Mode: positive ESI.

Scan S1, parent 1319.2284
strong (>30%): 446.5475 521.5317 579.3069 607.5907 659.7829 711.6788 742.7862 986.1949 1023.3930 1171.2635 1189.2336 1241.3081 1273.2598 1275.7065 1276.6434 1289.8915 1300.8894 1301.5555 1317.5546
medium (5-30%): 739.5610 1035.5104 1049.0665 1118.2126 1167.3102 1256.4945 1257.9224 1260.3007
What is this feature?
Best ion formula, uncertain: C90H160NO4+. This ion alone may not settle the call. Some main peaks are unassigned, so the spectrum may be mixed. Retention 29.4 min.

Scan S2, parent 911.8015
strong (>30%): 911.8006 [precursor]
medium (5-30%): 605.5489 607.5644 627.5306 [C39H72NaO4+] 629.5464
weak (<5%): 95.0851 [C7H11+] 97.1008 [C7H13+] 109.1008 [C8H13+] 123.1166 [C9H15+] 265.2516 [C18H33O+] 267.2682 [C18H35O+] 577.5189 [C37H69O4+] 599.4995 [C37H68NaO4+] 606.5529 628.5372 633.5800 635.6004 655.5620 [C41H76NaO4+]
Which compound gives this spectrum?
Likely formula C57H108O6 ([M+Na]+, ion C57H108NaO6+). Likely class: Glycerolipids. Retention 29.7 min.

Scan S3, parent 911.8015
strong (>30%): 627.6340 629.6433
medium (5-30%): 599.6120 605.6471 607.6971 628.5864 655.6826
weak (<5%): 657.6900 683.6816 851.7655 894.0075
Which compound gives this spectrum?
Ion formula C57H108NaO6+; adduct and structure open. A better scan would help confirm this. Retention 29.8 min.

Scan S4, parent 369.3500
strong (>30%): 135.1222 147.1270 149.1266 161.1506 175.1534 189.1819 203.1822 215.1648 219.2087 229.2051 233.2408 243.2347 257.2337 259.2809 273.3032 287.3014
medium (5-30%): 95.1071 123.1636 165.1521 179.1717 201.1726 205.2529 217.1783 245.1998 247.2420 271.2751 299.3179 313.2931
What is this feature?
Best ion formula, uncertain: C27H45+. A better scan would help confirm this. Some main peaks are unassigned, so the spectrum may be mixed. Retention 29.5 min.

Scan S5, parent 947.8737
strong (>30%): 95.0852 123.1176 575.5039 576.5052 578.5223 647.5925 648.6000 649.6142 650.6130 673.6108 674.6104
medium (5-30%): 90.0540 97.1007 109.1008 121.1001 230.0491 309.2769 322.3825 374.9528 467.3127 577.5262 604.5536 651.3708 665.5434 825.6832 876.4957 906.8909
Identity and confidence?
Best ion formula, uncertain: C59H115N2O6+. This ion alone may not settle the call. Retention 29.6 min.

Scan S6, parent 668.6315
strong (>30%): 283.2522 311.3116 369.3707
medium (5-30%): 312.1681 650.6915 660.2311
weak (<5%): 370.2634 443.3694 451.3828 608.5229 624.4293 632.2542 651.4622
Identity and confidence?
Best ion formula, uncertain: C45H82NO2+. Retention 29.3 min.

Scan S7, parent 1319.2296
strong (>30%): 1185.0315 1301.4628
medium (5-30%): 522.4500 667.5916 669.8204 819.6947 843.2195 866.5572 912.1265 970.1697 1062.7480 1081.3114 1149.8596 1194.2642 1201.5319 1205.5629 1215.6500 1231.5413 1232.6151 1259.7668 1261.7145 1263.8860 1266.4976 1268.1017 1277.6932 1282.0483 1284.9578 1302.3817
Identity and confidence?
Best ion formula, uncertain: C90H160NO4+. This ion alone may not settle the call. Retention 29.5 min.

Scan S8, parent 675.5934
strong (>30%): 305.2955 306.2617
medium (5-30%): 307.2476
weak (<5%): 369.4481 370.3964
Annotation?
Best ion formula, uncertain: C45H78NaO2+. The selected precursor is its M+2 isotope peak. Retention 29.5 min.

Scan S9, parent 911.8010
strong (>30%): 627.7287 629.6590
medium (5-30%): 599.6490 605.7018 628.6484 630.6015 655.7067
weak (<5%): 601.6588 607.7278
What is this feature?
Ion formula C57H108NaO6+; adduct and structure open. A better scan would help confirm this. Retention 29.5 min.

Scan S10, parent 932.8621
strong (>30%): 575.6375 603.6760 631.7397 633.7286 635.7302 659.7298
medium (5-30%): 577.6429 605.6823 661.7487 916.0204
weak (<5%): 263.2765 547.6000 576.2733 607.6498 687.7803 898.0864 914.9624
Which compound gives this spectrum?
Best ion formula, uncertain: C59H114NO6+. Retention 29.7 min.

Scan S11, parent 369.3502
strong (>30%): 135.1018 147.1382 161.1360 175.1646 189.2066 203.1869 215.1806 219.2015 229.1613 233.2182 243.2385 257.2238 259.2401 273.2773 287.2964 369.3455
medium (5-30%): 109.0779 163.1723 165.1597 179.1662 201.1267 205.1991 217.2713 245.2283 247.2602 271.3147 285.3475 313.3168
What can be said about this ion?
Small ions: 147.1382 C8H19O2+, 135.1018 C6H15O3+. Retention 29.7 min.

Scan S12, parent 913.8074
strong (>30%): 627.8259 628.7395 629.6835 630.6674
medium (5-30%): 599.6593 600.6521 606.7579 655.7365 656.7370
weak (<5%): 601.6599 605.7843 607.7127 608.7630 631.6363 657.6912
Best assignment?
Ion formula C57H108NaO6+; adduct and structure open. The selected precursor is its M+2 isotope peak. Retention 29.6 min.

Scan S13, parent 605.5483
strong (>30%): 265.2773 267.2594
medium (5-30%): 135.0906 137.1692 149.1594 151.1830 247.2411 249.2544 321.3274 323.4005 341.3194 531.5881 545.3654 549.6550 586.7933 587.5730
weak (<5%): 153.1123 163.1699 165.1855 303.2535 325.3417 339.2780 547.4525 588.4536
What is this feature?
Best ion formula, uncertain: C39H73O4+. Retention 29.7 min.

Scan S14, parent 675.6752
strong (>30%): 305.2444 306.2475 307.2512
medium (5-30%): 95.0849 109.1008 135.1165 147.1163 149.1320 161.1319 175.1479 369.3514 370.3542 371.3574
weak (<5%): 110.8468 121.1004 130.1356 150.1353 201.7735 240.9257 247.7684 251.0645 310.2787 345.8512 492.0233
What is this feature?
Small ions: 161.1319 C12H17+, 149.1320 C11H17+, 147.1163 C11H15+, 135.1165 C10H15+, 109.1008 C8H13+, 95.0849 C7H11+. Retention 29.3 min.

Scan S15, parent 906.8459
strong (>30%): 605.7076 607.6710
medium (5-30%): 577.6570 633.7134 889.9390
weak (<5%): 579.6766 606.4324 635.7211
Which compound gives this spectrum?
Best ion formula, uncertain: C57H112NO6+. Retention 29.7 min.

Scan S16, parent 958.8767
strong (>30%): 601.5922 [C41H77O2+] 659.7056 [C46H91O+] 661.6509 941.9297
medium (5-30%): 575.5666 603.5659 657.7129 685.6677 [C43H89O5+] 923.9434
weak (<5%): 629.6210 631.6917 687.6958
What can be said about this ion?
Best ion formula, uncertain: C61H116NO6+. Retention 29.6 min.

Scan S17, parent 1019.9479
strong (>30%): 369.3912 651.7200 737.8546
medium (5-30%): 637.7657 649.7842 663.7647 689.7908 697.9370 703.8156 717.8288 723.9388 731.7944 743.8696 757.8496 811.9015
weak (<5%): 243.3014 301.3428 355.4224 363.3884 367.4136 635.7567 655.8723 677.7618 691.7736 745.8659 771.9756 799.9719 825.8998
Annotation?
Best ion formula, uncertain: C72H123O2+. A better scan would help confirm this. Some main peaks are unassigned, so the spectrum may be mixed. Retention 29.4 min.

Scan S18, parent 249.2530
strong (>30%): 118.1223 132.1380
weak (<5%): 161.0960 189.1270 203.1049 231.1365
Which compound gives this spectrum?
Small ions: 132.1380 C7H18NO+, 118.1223 C6H16NO+. Retention 29.8 min.

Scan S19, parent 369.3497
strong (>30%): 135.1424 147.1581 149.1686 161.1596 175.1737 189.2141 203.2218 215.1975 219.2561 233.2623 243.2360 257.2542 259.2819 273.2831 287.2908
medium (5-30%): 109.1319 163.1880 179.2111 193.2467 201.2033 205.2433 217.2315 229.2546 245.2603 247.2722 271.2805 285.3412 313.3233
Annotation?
Ion formula C27H45+; adduct and structure open. A better scan would help confirm this. Some main peaks are unassigned, so the spectrum may be mixed. Retention 29.4 min.

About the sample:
Acquired on: LTQ Velos ETD
Method: LC-MS/MS lipidomics positive mode
Run type: pooled QC
Study: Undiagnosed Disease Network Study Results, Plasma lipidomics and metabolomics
